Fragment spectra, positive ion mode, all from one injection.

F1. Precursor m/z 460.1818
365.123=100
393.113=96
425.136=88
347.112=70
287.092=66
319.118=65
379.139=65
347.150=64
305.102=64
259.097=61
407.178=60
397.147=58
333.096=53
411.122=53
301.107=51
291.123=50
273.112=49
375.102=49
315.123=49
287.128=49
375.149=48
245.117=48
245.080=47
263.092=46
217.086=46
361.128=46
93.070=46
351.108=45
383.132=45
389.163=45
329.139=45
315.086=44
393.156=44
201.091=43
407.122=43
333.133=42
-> C20H30NO11+; most likely C20H26O11 as [M+NH4]+. No structure assigned. Retention time: 5.4 min.

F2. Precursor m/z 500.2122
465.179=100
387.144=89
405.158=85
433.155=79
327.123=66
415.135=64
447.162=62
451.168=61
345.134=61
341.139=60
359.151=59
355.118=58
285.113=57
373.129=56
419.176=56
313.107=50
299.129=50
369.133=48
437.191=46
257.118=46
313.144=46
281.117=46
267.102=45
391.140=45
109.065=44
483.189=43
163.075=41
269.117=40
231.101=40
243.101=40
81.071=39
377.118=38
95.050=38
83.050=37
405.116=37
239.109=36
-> Composition C23H34NO11+; not identified further. Retention time: 5.8 min.

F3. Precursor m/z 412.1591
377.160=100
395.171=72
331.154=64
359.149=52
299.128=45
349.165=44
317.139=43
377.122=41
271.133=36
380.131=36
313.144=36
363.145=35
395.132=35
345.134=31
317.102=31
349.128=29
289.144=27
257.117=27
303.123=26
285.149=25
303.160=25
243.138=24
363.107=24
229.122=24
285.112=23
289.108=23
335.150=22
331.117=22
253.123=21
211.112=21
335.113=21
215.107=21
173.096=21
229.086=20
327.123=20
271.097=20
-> C19H26NO9+; most likely C19H22O9 as [M+NH4]+. No structure assigned. Retention time: 5.5 min.

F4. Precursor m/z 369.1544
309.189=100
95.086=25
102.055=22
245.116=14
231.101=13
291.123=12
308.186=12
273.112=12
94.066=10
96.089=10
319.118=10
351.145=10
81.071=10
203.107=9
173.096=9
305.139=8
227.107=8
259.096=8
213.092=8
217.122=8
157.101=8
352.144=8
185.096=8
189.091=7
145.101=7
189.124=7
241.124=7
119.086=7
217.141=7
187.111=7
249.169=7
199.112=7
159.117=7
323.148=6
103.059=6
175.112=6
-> C18H25O8+; most likely C18H24O8 as [M+H]+. No structure assigned. Retention time: 5.7 min.

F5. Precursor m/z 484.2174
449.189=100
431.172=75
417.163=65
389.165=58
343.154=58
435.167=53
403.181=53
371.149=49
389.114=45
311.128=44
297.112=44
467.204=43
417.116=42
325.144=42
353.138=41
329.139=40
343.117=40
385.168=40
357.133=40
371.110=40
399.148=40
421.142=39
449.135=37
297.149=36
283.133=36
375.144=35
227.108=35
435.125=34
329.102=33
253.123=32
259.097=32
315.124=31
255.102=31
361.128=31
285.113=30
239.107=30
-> Composition C23H34NO10+; not identified further. Retention time: 5.7 min.

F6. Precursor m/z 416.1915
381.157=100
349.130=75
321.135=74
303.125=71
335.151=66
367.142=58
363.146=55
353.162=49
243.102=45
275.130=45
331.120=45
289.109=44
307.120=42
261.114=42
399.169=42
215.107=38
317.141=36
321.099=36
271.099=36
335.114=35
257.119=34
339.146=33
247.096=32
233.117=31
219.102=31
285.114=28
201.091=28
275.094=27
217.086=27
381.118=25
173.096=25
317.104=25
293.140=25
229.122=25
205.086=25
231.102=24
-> C19H30NO9+; most likely C19H26O9 as [M+NH4]+. No structure assigned. Retention time: 5.6 min.

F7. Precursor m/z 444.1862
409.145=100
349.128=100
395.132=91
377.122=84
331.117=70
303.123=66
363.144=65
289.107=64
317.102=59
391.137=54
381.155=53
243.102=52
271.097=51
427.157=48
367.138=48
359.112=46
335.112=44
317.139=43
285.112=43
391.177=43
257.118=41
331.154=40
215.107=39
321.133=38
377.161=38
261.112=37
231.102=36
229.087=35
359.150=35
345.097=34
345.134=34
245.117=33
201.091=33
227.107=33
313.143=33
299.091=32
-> C20H30NO10+; most likely C20H26O10 as [M+NH4]+. No structure assigned. Retention time: 5.7 min.

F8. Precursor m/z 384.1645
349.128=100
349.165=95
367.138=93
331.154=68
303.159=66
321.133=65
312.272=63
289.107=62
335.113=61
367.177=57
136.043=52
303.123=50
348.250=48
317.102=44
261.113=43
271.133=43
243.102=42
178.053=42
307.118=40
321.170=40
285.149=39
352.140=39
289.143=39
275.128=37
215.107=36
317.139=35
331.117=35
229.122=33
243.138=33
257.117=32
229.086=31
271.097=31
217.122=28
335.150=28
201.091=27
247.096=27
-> Composition C18H26NO8+; not identified further. Retention time: 5.7 min.

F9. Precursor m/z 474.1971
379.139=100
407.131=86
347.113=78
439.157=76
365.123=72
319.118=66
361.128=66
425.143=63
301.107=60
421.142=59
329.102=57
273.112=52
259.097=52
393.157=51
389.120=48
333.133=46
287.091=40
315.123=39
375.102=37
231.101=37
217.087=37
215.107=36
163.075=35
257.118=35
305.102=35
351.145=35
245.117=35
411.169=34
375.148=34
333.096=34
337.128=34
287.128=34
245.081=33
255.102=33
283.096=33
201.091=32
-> C21H32NO11+; most likely C21H28O11 as [M+NH4]+. No structure assigned. Retention time: 5.8 min.

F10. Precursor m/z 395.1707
395.170=100 C20H27O8+ precursor
377.164=54
363.155=51
257.117=43
317.141=42
299.129=42 C18H19O4+
331.158=38
359.150=37 C20H23O6+
271.134=36 C17H19O3+
215.107=35 C14H15O2+
201.090=33
378.153=32
229.122=31 C15H17O2+
313.144=30 C19H21O4+
243.102=30 C15H15O3+
211.112=30 C15H15O+
303.126=29
173.096=29 C12H13O+
253.123=29 C17H17O2+
271.098=27
243.138=27 C16H19O2+
317.103=27 C17H17O6+
239.107=26
285.113=26 C17H17O4+
285.149=26 C18H21O3+
345.136=26
157.101=25 C12H13+
349.166=25 C19H25O6+
199.112=24 C14H15O+
229.086=24
185.096=24 C13H13O+
183.117=24 C14H15+
335.154=23
161.096=23 C11H13O+
377.124=23
187.112=22 C13H15O+
-> C20H27O8+; most likely C20H26O8 as [M+H]+. No structure assigned. Retention time: 5.4 min.

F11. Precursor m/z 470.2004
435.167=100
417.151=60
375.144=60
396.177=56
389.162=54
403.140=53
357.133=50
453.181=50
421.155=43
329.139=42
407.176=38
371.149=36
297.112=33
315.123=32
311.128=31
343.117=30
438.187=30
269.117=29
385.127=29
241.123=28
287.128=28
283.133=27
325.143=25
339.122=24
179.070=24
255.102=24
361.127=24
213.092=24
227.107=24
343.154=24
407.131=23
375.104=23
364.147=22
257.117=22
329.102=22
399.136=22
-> C22H32NO10+; most likely C22H28O10 as [M+NH4]+. No structure assigned. Retention time: 5.5 min.

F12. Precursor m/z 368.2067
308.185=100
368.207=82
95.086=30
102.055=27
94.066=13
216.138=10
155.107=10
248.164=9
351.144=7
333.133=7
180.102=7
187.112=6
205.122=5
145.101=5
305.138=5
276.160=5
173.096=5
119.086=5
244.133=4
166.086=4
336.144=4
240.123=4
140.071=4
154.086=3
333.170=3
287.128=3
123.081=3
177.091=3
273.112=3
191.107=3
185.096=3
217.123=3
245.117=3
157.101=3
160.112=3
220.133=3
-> C19H30NO6+; most likely C19H29NO6 as [M+H]+. No structure assigned. Retention time: 5.7 min.

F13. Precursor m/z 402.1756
229.155=100
86.097=88
307.118=66 C16H19O6+
367.139=60 C18H23O8+
257.150=50
335.113=49 C17H19O7+
116.071=48
353.123=48 C17H21O8+
289.107=44 C16H17O5+
247.097=43
321.134=41 C17H21O6+
339.144=41 C17H23O7+
325.128=38 C16H21O7+
275.092=36 C15H15O5+
261.113=35 C15H17O4+
271.166=34
219.102=32 C13H15O3+
229.086=31
349.128=31
385.147=31
293.103=30 C15H17O6+
279.123=28 C15H19O5+
349.165=27
197.129=27
265.108=26 C14H17O5+
205.086=24 C12H13O3+
367.176=24
211.144=23
233.117=23 C14H17O3+
201.091=22 C13H13O2+
243.102=22 C15H15O3+
289.143=21
191.107=21 C12H15O2+
275.128=21 C16H19O4+
317.102=21 C17H17O6+
203.107=21 C13H15O2+
-> Composition C18H28NO9+; not identified further. Retention time: 5.7 min.

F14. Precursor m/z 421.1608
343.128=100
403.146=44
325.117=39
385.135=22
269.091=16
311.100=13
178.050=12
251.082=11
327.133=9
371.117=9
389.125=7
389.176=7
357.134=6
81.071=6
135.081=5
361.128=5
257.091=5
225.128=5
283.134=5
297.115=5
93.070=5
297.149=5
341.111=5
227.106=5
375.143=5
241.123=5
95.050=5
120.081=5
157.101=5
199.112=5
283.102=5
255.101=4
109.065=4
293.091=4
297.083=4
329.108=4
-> Small ions: 135.081 C9H11O+, 93.070 C7H9+, 81.071 C6H9+. Retention time: 5.5 min.

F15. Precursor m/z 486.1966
391.138=100
451.152=93
419.130=92
373.128=91 C20H21O7+
437.143=75
313.107=69
345.134=69 C19H21O6+
331.118=65
359.113=62 C19H19O7+
285.113=61
327.123=58 C19H19O5+
405.154=57
433.147=53
373.166=51 C21H25O6+
243.102=49 C15H15O3+
423.165=48 C21H27O9+
227.107=47 C15H15O2+
271.098=45
359.150=45 C20H23O6+
341.139=44 C20H21O5+
255.102=43 C16H15O3+
317.139=43 C18H21O5+
303.123=43 C17H19O5+
239.108=43 C16H15O2+
377.120=43
469.168=42
401.116=42
299.092=41
349.129=40 C18H21O7+
355.155=40 C21H23O5+
269.117=40
433.199=39
299.128=38
215.107=38 C14H15O2+
363.144=38 C19H23O7+
415.179=37
-> C22H32NO11+; most likely C22H28O11 as [M+NH4]+. No structure assigned. Retention time: 5.8 min.

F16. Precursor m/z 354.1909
354.192=100 C18H28NO6+ precursor
294.170=71
88.040=44 C3H6NO2+
262.144=31
80.050=29 C5H6N+
202.123=26 C13H16NO+
95.086=24 C7H11+
140.071=21 C7H10NO2+
234.149=21 C14H20NO2+
203.107=19 C13H15O2+
175.112=17 C12H15O+
166.086=15 C9H12NO2+
319.154=12 C18H23O5+
119.086=11 C9H11+
230.117=10
337.165=10 C18H25O6+
322.129=10
322.165=9 C17H24NO5+
157.101=9 C12H13+
161.096=8 C11H13O+
206.118=8 C12H16NO2+
337.128=7
138.091=7 C8H12NO+
319.117=7
174.128=6 C12H16N+
235.133=6 C14H19O3+
185.096=6 C13H13O+
207.138=6 C13H19O2+
133.101=6 C10H13+
155.107=6 C9H15O2+
152.071=6 C8H10NO2+
294.136=6
217.122=6
245.117=5
213.092=5
226.108=5 C11H16NO4+
-> C18H28NO6+; most likely C18H27NO6 as [M+H]+. No structure assigned. Retention time: 5.8 min.
Possible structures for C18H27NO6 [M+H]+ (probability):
- COC(=O)CC1C(C(C)=CC=CC(C)C(=O)OC)CNC1C(=O)OC (in silico): 0.14
- not listed: 0.86

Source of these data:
Source given for the study: environmental samples
Instrument: Q Exactive
Study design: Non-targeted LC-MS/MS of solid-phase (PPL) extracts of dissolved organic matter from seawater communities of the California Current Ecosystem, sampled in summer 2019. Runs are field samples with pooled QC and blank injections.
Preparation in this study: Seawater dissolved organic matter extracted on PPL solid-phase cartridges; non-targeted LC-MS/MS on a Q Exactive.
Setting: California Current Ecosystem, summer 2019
Extract: PPL solid-phase extraction
Material: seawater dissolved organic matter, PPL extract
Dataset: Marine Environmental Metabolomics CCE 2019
